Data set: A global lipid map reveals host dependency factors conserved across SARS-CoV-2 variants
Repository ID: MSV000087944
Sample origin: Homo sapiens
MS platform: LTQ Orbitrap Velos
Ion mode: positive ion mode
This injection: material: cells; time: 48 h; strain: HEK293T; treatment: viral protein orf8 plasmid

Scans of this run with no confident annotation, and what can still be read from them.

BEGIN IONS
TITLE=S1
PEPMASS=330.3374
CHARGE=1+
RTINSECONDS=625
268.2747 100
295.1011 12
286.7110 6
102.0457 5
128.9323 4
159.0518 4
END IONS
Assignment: Composition C20H44NO2+; not identified further.

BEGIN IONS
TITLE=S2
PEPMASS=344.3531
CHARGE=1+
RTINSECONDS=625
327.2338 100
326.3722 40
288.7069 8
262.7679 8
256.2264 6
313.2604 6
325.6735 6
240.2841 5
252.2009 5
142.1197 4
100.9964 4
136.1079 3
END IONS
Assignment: Tentative composition C21H46NO2+. Much of the strong signal is not assigned to this ion.

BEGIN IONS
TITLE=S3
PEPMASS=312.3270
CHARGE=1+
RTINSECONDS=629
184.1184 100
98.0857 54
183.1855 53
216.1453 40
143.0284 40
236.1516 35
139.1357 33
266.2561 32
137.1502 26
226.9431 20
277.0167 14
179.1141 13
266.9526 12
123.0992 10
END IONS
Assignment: Tentative composition C20H42NO+. A better scan would help confirm this. Much of the strong signal is not assigned to this ion.

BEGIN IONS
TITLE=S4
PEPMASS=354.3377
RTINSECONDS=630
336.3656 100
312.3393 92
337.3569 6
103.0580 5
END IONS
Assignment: Tentative composition C22H44NO2+. Much of the strong signal is not assigned to this ion.

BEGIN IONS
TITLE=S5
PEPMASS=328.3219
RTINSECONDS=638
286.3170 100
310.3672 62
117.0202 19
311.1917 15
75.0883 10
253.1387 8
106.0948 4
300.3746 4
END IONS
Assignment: Tentative composition C20H42NO2+. Much of the strong signal is not assigned to this ion.

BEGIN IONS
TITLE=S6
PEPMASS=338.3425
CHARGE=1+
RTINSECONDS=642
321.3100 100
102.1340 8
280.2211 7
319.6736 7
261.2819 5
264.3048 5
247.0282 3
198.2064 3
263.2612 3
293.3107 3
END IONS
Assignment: Tentative composition C22H44NO+. A better scan would help confirm this. Much of the strong signal is not assigned to this ion.

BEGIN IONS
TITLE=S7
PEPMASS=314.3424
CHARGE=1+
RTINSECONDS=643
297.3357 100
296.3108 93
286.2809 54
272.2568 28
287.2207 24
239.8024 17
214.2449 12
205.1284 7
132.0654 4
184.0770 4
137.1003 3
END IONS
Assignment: Tentative composition C20H44NO+. A better scan would help confirm this. Much of the strong signal is not assigned to this ion.

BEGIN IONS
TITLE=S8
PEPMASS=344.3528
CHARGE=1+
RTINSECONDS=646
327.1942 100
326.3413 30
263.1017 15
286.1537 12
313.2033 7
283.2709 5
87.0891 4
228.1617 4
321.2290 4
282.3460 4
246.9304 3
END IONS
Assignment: Tentative composition C21H46NO2+. Much of the strong signal is not assigned to this ion.

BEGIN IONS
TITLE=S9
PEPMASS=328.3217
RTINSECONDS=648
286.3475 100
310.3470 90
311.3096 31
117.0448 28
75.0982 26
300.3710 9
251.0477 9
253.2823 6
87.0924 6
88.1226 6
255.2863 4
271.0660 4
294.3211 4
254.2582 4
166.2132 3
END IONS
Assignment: Tentative composition C20H42NO2+. Much of the strong signal is not assigned to this ion.

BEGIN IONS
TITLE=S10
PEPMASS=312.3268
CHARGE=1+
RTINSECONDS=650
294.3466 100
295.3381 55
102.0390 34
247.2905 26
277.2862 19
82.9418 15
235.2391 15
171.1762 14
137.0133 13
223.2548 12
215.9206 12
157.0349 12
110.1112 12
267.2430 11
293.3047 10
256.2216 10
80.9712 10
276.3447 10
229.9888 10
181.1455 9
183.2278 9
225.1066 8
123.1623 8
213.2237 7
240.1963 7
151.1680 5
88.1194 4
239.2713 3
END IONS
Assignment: Tentative composition C20H42NO+. Much of the strong signal is not assigned to this ion.

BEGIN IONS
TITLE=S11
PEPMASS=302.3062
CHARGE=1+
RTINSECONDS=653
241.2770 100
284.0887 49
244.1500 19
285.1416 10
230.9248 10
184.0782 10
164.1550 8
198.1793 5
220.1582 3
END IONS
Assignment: C18H40NO2+; most likely C18H39NO2 as [M+H]+. No structure assigned.

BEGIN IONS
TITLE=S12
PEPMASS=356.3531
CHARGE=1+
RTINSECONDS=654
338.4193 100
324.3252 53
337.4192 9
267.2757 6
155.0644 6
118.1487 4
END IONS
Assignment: Composition C22H46NO2+; not identified further. Much of the strong signal is not assigned to this ion.

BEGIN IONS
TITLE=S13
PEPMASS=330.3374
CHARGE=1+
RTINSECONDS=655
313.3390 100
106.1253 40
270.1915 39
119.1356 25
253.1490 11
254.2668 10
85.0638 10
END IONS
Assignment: Tentative composition C20H44NO2+. Much of the strong signal is not assigned to this ion.

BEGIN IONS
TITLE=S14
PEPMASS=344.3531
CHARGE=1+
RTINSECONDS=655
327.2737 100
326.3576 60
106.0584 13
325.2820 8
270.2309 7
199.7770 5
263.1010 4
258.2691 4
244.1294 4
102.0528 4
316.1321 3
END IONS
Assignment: Tentative composition C21H46NO2+. A better scan would help confirm this. Much of the strong signal is not assigned to this ion.

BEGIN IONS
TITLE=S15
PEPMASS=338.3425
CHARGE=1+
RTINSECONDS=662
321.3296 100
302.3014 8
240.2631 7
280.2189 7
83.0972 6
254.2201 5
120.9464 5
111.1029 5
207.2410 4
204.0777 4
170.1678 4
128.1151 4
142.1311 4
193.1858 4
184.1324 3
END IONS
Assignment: Tentative composition C22H44NO+. A better scan would help confirm this. Much of the strong signal is not assigned to this ion.

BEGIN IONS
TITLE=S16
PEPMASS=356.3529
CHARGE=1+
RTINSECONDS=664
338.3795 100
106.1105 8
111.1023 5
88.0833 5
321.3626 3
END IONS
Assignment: Composition C22H46NO2+; not identified further. Much of the strong signal is not assigned to this ion.

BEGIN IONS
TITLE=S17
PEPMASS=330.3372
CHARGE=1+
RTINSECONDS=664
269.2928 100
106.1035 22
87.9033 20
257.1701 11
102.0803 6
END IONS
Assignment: Tentative composition C20H44NO2+. Much of the strong signal is not assigned to this ion.

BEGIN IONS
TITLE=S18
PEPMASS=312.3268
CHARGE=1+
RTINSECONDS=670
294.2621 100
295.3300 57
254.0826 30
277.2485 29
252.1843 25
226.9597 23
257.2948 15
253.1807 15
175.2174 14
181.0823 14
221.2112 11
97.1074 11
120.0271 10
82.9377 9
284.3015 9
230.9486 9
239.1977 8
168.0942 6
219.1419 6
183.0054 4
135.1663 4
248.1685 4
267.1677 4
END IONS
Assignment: Tentative composition C20H42NO+. A better scan would help confirm this. Much of the strong signal is not assigned to this ion.

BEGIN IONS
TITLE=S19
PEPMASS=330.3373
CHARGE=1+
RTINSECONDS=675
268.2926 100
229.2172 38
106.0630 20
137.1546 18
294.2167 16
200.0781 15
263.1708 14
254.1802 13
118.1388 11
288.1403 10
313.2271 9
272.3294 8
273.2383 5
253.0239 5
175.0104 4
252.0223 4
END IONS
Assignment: Composition C20H44NO2+; not identified further. Much of the strong signal is not assigned to this ion.
